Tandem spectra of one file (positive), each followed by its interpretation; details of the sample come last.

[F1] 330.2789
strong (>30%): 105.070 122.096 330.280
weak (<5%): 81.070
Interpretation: C22H36NO+; most likely C22H35NO as [M+H]+. No structure assigned. Confidence 0.75. Elutes at 336 s.
Peak formulas, by exact mass: 105.070: C8H9+ | 122.096: C8H12N+ | 330.280: precursor

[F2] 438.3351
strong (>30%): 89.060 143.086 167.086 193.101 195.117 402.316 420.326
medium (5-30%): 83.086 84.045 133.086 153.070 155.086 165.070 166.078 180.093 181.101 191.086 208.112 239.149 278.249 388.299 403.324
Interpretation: Neutral losses: H2O to 420.326. Low-mass fragments fit 155.086 C12H11+, 143.086 C11H11+, 133.086 C6H13O3+, 89.060 C4H9O2+, 84.045 C4H6NO+, 83.086 C6H11+. No confident formula. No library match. Elutes at 335 s.

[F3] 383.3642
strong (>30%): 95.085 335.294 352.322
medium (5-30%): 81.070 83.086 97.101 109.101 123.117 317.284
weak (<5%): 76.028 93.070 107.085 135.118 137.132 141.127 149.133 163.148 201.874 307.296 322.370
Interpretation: Neutral losses: CH5N to 352.322. Low-mass fragments fit 123.117 C9H15+, 109.101 C8H13+, 97.101 C7H13+, 95.085 C7H11+, 83.086 C6H11+, 81.070 C6H9+. Ranked ion formulas (unconfirmed): C23H47N2O2+ (72% of fragment height). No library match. Elutes at 335 s.

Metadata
Source: Pseudomonas chlororaphis
Mass spectrometer: Q Exactive
Preparation in this study: Agar sections of colonies extracted; UHPLC C18 (Kinetex 50x2 mm) with water/acetonitrile formic acid gradient; Q Exactive positive mode DDA MS/MS.
Sample: time: 48 h; treatment: monoculture; medium: King's B agar; strain: PCL1606
Project: PCL1606-amyloliquefaciens defin
